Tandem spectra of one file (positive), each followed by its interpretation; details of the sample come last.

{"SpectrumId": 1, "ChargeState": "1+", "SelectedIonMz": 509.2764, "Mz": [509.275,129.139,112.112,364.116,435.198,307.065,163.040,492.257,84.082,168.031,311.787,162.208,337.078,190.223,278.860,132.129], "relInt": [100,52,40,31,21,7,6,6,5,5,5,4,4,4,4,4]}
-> Low-mass fragments fit 129.139 C7H17N2+, 112.112 C7H14N+, 84.082 C5H10N+. Eluted at 63 s.

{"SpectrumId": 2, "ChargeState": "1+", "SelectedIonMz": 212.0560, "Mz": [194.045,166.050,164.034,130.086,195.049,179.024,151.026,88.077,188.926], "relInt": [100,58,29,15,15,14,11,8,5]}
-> C9H10NO5+; most likely C9H9NO5 as [M+H]+. No structure assigned. This scan alone may not settle the call. Eluted at 70 s.
Peaks:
  194.045 C9H8NO4+ (loss of H2O)
  166.050 C8H8NO3+ (loss of CH2O2)
  164.034 C8H6NO3+ (loss of CH4O2)
  151.026 C7H5NO3+•
Candidates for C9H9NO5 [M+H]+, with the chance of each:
  DIMBOA, COc1ccc2c(c1)OC(O)C(=O)N2O, p=50%
  N-hydroxy-N-(2-hydroxy-4-methoxyphenyl)-2-oxoacetamide, COc1ccc(N(O)C(=O)C=O)c(O)c1, p=4%
  something else, p=46%

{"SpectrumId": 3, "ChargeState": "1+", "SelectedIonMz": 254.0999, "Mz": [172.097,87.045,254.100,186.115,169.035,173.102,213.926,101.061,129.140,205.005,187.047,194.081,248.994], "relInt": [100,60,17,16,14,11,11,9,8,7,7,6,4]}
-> C10H17NNaO5+; most likely C10H17NO5 as [M+Na]+. No structure assigned. This scan alone may not settle the call. Eluted at 73 s.
Peaks:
  254.100 C10H17NNaO5+ (precursor)
  194.081 C10H12NO3+ (loss of H5NaO2)
  172.097 C8H14NO3+ (loss of C2H3NaO2)
  87.045 C4H7O2+
Candidates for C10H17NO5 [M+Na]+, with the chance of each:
  2-[acetyl(2-acetyloxyethyl)amino]ethyl acetate, CC(=O)OCCN(CCOC(C)=O)C(C)=O, p=29%
  something else, p=71%

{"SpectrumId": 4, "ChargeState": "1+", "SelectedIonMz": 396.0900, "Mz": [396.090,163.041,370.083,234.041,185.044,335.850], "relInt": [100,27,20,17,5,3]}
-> [M+Na]+ of C15H19NO10; a weak lead is DIMBOA + O-Hex, COc1ccc2c(c1)OC(OC1OC(CO)C(O)C(O)C1O)C(=O)N2O or something close to it. This scan alone may not settle the call. Eluted at 70 s.
Peaks:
  396.090 C15H19NNaO10+ (precursor)
  234.041 C11H8NO5+
  185.044 C8H9O5+
Candidates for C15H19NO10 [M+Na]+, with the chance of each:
  DIMBOA + O-Hex, COc1ccc2c(c1)OC(OC1OC(CO)C(O)C(O)C1O)C(=O)N2O, p=63%
  COc1ccc2c(c1)OC(O)C(=O)N2OC1OC(CO)C(O)C(O)C1O, p=3%
  something else, p=34%

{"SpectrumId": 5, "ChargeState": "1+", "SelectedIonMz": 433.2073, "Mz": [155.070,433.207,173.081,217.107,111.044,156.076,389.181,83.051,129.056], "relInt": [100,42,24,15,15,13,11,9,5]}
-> Tentatively 1,4,7,14,17,20-hexaoxacyclohexacosane-8,13,21,26-tetrone, O=C1CCCCC(=O)OCCOCCOC(=O)CCCCC(=O)OCCOCCO1 (C20H32O10, [M+H]+). Class: Carboxylic acids and derivatives. Eluted at 72 s.
Peaks:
  433.207 C20H33O10+ (precursor)
  389.181 C18H29O9+ (loss of C2H4O)
  217.107 C10H17O5+
  173.081 C8H13O4+
  155.070 C8H11O3+
  111.044 C6H7O2+
Candidates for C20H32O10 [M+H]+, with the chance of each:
  1,4,7,14,17,20-hexaoxacyclohexacosane-8,13,21,26-tetrone, O=C1CCCCC(=O)OCCOCCOC(=O)CCCCC(=O)OCCOCCO1, p=66%
  something else, p=34%

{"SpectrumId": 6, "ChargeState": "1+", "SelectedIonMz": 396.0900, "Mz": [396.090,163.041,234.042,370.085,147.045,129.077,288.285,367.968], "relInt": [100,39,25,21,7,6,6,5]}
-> [M+Na]+ of C15H19NO10; a weak lead is DIMBOA + O-Hex, COc1ccc2c(c1)OC(OC1OC(CO)C(O)C(O)C1O)C(=O)N2O or something close to it. This scan alone may not settle the call. Eluted at 64 s.
Peaks:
  396.090 C15H19NNaO10+ (precursor)
  234.042 C11H8NO5+
  147.045 C9H7O2+
Candidates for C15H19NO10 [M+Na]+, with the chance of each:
  DIMBOA + O-Hex, COc1ccc2c(c1)OC(OC1OC(CO)C(O)C(O)C1O)C(=O)N2O, p=63%
  COc1ccc2c(c1)OC(O)C(=O)N2OC1OC(CO)C(O)C(O)C1O, p=3%
  something else, p=34%

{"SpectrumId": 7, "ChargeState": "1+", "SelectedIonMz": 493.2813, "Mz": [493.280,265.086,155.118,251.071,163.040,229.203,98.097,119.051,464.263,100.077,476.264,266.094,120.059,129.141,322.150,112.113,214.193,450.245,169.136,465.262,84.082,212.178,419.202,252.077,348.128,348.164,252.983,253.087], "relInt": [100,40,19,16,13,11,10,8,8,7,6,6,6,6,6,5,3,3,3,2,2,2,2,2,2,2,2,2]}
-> [M+H]+ of C28H36N4O4; a weak lead is O=C1C2c3cc(ccc3OC2c2ccc(O)cc2)C2CC(O)=NCCCN1CCCCNCCCN2 or something close to it. Class: 2-arylbenzofuran flavonoids. Eluted at 69 s.
Peaks:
  493.280 C28H37N4O4+ (precursor)
  266.094 C15H12N3O2+
  265.086 C17H13O3+
  253.087 C16H13O3+
  252.077 C14H10N3O2+
  251.071 C16H11O3+
  229.203 C11H25N4O+
  163.040 C9H7O3+
  155.118 C8H15N2O+
  98.097 C6H12N+
  84.082 C5H10N+
Candidates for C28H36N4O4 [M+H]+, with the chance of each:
  O=C1C2c3cc(ccc3OC2c2ccc(O)cc2)C2CC(O)=NCCCN1CCCCNCCCN2, p=35%
  O=C1CC2NCCCNCCCCN(CCCN1)C(=O)C=Cc1ccc(O)c(c1)Oc1ccc2cc1, p=12%
  O=C1CC2NCCCNCCCCN(CCCN1)C(=O)C1c3c(cccc32)OC1c1ccc(O)cc1, p=11%
  O=C1CC2NCCCCNCCCN(CCCN1)C(=O)C1c3cc2ccc3OC1c1ccc(O)cc1, p=6%
  something else, p=36%

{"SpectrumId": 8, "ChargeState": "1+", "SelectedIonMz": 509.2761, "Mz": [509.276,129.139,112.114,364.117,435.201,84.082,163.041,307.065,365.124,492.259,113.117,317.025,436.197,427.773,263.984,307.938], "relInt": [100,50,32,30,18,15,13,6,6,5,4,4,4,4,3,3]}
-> C28H37N4O5+; most likely C28H36N4O5 as [M+H]+. No structure assigned. This scan alone may not settle the call. Eluted at 69 s.
Peaks:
  509.276 C28H37N4O5+ (precursor)
  365.124 C19H17N4O4+
  364.117 C19H16N4O4+•
  129.139 C7H17N2+
  84.082 C5H10N+

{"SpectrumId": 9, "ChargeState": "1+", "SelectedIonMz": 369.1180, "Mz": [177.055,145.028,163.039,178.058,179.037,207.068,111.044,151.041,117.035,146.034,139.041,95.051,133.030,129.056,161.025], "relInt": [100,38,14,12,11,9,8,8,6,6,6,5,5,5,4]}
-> [M+H]+ of C17H20O9; probably 3-O-Feruloylquinic acid, COc1cc(C=CC(=O)OC2CC(O)(C(=O)O)CC(O)C2O)ccc1O or a near isomer. This scan alone may not settle the call. Eluted at 67 s.
Peaks:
  177.055 C10H9O3+
  163.039 C9H7O3+
  145.028 C9H5O2+
  111.044 C6H7O2+
Candidates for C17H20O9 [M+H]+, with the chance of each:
  4-Feruloylquinic acid, COc1cc(C=CC(=O)OC2C(O)CC(O)(C(=O)O)CC2O)ccc1O, p=9%
  3-O-Feruloylquinic acid, COc1cc(C=CC(=O)OC2CC(O)(C(=O)O)CC(O)C2O)ccc1O, p=7%
  COc1ccc(C=CC(=O)OC2C(O)CC(O)(C(=O)O)CC2O)cc1O, p=3%
  something else, p=81%

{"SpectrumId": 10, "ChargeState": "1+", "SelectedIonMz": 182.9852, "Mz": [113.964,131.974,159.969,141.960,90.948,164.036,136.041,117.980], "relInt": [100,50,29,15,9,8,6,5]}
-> Likely inorganic or metal-containing ion. Eluted at 67 s.

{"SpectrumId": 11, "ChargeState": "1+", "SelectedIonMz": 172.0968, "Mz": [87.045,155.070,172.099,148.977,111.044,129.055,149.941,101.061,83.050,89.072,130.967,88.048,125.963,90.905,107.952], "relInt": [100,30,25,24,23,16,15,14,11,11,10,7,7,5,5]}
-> Ion formula probably C8H14NO3+. May be an in-source fragment. Eluted at 61 s.
Peaks:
  172.099 C8H14NO3+ (precursor)
  155.070 C8H11O3+ (loss of NH3)
  129.055 C6H9O3+ (loss of C2H5N)
  111.044 C6H7O2+ (loss of C2H7NO)
  87.045 C4H7O2+ (loss of C4H7NO)
  83.050 C5H7O+ (loss of C3H7NO2)

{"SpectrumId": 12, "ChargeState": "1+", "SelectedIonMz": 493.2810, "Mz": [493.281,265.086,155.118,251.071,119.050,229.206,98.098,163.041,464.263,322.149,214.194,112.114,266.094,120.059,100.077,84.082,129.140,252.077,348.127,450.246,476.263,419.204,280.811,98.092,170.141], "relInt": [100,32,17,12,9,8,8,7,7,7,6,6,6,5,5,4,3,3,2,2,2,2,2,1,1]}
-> [M+H]+ of C28H36N4O4; a weak lead is O=C1C2c3cc(ccc3OC2c2ccc(O)cc2)C2CC(O)=NCCCN1CCCCNCCCN2 or something close to it. This scan alone may not settle the call. Eluted at 64 s.
Peaks:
  493.281 C28H37N4O4+ (precursor)
  266.094 C15H12N3O2+
  265.086 C17H13O3+
  252.077 C14H10N3O2+
  251.071 C16H11O3+
  155.118 C8H15N2O+
  129.140 C7H17N2+
  119.050 C8H7O+
Candidates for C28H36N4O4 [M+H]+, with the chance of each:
  O=C1C2c3cc(ccc3OC2c2ccc(O)cc2)C2CC(O)=NCCCN1CCCCNCCCN2, p=30%
  O=C1CC2NCCCCNCCCN(CCCN1)C(=O)C1c3cc2ccc3OC1c1ccc(O)cc1, p=7%
  O=C1CC2NCCCNCCCCN(CCCN1)C(=O)C=Cc1ccc(O)c(c1)Oc1ccc2cc1, p=6%
  O=C1CC2NCCCNCCCCN(CCCN1)C(=O)C1c3c(cccc32)OC1c1ccc(O)cc1, p=5%
  something else, p=52%

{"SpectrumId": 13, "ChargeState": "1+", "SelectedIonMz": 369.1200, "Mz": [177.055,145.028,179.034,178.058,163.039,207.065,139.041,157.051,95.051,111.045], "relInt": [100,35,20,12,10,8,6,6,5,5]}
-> [M+H]+ of C17H20O9; probably 3-O-Feruloylquinic acid, COc1cc(C=CC(=O)OC2CC(O)(C(=O)O)CC(O)C2O)ccc1O or a near isomer. Eluted at 62 s.
Peaks:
  207.065 C11H11O4+
  179.034 C9H7O4+
  177.055 C10H9O3+
  163.039 C9H7O3+
  145.028 C9H5O2+
Candidates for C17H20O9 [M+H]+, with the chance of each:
  4-Feruloylquinic acid, COc1cc(C=CC(=O)OC2C(O)CC(O)(C(=O)O)CC2O)ccc1O, p=9%
  3-O-Feruloylquinic acid, COc1cc(C=CC(=O)OC2CC(O)(C(=O)O)CC(O)C2O)ccc1O, p=8%
  COc1ccc(C=CC(=O)OC2C(O)CC(O)(C(=O)O)CC2O)cc1O, p=3%
  something else, p=80%

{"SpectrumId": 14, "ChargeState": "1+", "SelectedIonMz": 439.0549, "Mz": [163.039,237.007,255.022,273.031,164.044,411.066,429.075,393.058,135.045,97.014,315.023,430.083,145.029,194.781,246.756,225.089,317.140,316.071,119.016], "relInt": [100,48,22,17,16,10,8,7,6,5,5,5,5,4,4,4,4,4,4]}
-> Likely calcium adduct ion: CaC17H19O11+. Eluted at 62 s.

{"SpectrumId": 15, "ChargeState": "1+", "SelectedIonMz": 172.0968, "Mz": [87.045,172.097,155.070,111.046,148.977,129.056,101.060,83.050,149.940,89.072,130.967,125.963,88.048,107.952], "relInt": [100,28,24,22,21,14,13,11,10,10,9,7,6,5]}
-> Ion formula probably C8H14NO3+. May be an in-source fragment. Eluted at 67 s.
Peaks:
  172.097 C8H14NO3+ (precursor)
  155.070 C8H11O3+ (loss of NH3)
  101.060 C5H9O2+ (loss of C3H5NO)
  87.045 C4H7O2+ (loss of C4H7NO)
  83.050 C5H7O+ (loss of C3H7NO2)

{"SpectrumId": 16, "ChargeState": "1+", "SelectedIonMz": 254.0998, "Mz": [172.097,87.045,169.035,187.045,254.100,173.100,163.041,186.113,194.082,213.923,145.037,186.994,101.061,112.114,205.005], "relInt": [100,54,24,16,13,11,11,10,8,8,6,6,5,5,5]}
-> C10H17NNaO5+; most likely C10H17NO5 as [M+Na]+. No structure assigned. Eluted at 67 s.
Peaks:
  254.100 C10H17NNaO5+ (precursor)
  194.082 C10H12NO3+ (loss of H5NaO2)
  186.113 C9H16NO3+ (loss of CHNaO2)
  172.097 C8H14NO3+ (loss of C2H3NaO2)
  87.045 C4H7O2+
Candidates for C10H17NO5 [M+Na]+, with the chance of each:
  2-[acetyl(2-acetyloxyethyl)amino]ethyl acetate, CC(=O)OCCN(CCOC(C)=O)C(C)=O, p=45%
  something else, p=55%

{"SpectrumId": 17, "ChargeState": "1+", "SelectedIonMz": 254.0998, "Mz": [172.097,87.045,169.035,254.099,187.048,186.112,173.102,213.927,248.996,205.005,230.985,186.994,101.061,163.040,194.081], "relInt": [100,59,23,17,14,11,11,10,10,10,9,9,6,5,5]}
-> C10H17NNaO5+; most likely C10H17NO5 as [M+Na]+. No structure assigned. Eluted at 61 s.
Peaks:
  254.099 C10H17NNaO5+ (precursor)
  194.081 C10H12NO3+ (loss of H5NaO2)
  186.112 C9H16NO3+ (loss of CHNaO2)
  172.097 C8H14NO3+ (loss of C2H3NaO2)
  163.040 C9H7O3+ (loss of CH10NNaO2)
  87.045 C4H7O2+
Candidates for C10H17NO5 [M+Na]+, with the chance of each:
  2-[acetyl(2-acetyloxyethyl)amino]ethyl acetate, CC(=O)OCCN(CCOC(C)=O)C(C)=O, p=45%
  something else, p=55%

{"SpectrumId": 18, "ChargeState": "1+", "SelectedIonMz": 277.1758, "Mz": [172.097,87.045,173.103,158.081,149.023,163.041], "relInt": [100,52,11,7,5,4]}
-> Ion formula probably C12H25N2O5+. Eluted at 72 s.
Peaks:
  172.097 C8H14NO3+
  158.081 C7H12NO3+
  149.023 C8H5O3+
  87.045 C4H7O2+

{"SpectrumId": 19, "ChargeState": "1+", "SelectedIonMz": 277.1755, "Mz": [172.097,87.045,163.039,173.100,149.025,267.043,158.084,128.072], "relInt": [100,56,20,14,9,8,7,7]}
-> Ion formula probably C12H25N2O5+. Eluted at 67 s.
Peaks:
  172.097 C8H14NO3+
  128.072 C6H10NO2+
  87.045 C4H7O2+

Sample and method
Organism or sample type: Zea mays
MS platform: Q-Exactive
Study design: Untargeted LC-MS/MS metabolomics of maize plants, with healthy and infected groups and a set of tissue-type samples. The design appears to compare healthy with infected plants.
Health: healthy
Method: Q-Exactive LC-MS/MS
Dataset: 3D-Maize I
